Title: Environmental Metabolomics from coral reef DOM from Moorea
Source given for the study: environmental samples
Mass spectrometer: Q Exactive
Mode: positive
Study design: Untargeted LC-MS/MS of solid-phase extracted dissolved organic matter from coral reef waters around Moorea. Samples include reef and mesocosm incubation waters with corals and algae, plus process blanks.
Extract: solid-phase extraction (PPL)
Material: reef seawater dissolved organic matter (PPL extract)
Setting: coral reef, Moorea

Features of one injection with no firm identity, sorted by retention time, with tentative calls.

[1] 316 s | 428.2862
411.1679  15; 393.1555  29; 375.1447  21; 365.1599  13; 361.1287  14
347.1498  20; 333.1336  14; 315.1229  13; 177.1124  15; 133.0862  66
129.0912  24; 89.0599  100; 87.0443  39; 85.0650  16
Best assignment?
Fragments with one fitting formula: 133.0862 C6H13O3+, 129.0912 C7H13O2+, 89.0599 C4H9O2+, 87.0443 C4H7O2+, 85.0650 C5H9O+. Often a marker: 133.0862 (polyethylene glycol unit), 89.0599 (polyethylene glycol unit); isomers are possible.

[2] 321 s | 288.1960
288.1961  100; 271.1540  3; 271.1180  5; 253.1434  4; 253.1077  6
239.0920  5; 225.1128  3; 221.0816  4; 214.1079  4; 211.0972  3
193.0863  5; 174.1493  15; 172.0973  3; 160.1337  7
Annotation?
Unknown.

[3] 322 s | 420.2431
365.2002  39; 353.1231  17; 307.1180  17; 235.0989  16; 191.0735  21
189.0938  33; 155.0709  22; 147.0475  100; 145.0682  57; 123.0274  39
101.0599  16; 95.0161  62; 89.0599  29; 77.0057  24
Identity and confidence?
Fragments with one fitting formula: 155.0709 C8H11O3+, 101.0599 C5H9O2+, 89.0599 C4H9O2+. Often a marker: 89.0599 (polyethylene glycol unit); isomers are possible.

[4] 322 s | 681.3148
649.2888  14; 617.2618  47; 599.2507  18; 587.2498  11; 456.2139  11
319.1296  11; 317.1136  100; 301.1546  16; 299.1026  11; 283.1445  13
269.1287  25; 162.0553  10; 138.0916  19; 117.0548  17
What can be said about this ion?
Fragments with one fitting formula: 138.0916 C8H12NO+, 117.0548 C5H9O3+.

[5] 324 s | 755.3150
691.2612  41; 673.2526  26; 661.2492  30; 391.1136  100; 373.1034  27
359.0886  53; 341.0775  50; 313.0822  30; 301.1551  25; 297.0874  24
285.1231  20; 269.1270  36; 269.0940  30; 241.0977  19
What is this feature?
Not annotated.

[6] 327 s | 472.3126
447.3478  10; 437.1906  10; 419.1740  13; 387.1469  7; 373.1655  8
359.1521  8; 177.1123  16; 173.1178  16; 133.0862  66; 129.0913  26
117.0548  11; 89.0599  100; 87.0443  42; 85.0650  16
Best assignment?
Fragments with one fitting formula: 173.1178 C9H17O3+, 133.0862 C6H13O3+, 129.0913 C7H13O2+, 117.0548 C5H9O3+, 89.0599 C4H9O2+, 87.0443 C4H7O2+, 85.0650 C5H9O+. Often a marker: 133.0862 (polyethylene glycol unit), 89.0599 (polyethylene glycol unit); isomers are possible.

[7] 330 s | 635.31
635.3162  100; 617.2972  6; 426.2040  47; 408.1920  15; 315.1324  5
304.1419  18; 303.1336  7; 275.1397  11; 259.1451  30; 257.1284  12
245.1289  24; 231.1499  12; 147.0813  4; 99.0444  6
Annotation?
Fragments with one fitting formula: 99.0444 C5H7O2+.

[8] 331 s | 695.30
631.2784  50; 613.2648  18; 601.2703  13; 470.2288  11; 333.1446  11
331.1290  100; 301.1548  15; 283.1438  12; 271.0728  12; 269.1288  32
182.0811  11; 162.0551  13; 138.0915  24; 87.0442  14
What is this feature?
Fragments with one fitting formula: 138.0915 C8H12NO+, 87.0442 C4H7O2+.

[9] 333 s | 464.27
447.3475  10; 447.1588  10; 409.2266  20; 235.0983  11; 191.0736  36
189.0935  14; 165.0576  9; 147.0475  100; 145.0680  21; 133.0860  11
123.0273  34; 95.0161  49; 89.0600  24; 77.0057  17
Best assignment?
Fragments with one fitting formula: 133.0860 C6H13O3+, 89.0600 C4H9O2+. Often a marker: 89.0600 (polyethylene glycol unit); isomers are possible.

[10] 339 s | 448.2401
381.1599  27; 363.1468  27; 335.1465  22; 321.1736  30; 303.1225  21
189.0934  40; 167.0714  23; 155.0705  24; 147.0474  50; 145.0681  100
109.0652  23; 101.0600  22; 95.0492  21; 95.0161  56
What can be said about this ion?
Fragments with one fitting formula: 155.0705 C8H11O3+, 109.0652 C7H9O+, 101.0600 C5H9O2+, 95.0492 C6H7O+.

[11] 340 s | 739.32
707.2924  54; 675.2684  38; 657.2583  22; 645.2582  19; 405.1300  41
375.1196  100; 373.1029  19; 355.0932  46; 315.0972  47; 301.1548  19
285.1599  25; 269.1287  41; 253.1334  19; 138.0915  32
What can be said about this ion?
Fragments with one fitting formula: 138.0915 C8H12NO+.

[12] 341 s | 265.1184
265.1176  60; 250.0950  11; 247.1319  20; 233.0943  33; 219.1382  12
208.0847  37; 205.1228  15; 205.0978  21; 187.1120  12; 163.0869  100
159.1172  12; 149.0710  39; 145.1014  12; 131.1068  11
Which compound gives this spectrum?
Fragments with one fitting formula: 159.1172 C12H15+, 145.1014 C11H13+, 131.1068 C7H15O2+.

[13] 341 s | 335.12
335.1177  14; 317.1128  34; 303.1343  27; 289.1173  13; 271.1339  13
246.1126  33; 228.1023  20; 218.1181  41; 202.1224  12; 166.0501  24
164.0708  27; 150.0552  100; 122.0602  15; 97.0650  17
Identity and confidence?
Reads as calcium adduct ion (CaC11H25N3O4S+).

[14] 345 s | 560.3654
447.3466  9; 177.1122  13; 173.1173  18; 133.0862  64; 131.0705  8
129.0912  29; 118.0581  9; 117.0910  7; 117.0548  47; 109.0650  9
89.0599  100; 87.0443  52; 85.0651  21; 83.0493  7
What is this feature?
Fragments with one fitting formula: 173.1173 C9H17O3+, 133.0862 C6H13O3+, 131.0705 C6H11O3+, 129.0912 C7H13O2+, 117.0910 C6H13O2+, 117.0548 C5H9O3+, 109.0650 C7H9O+, 89.0599 C4H9O2+, 87.0443 C4H7O2+, 85.0651 C5H9O+, 83.0493 C5H7O+. Often a marker: 133.0862 (polyethylene glycol unit), 89.0599 (polyethylene glycol unit); isomers are possible.

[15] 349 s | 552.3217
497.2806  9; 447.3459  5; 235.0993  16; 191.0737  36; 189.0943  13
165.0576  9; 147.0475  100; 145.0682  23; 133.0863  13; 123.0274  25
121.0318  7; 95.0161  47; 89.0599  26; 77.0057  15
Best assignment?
Fragments with one fitting formula: 133.0863 C6H13O3+, 89.0599 C4H9O2+. Often a marker: 89.0599 (polyethylene glycol unit); isomers are possible.
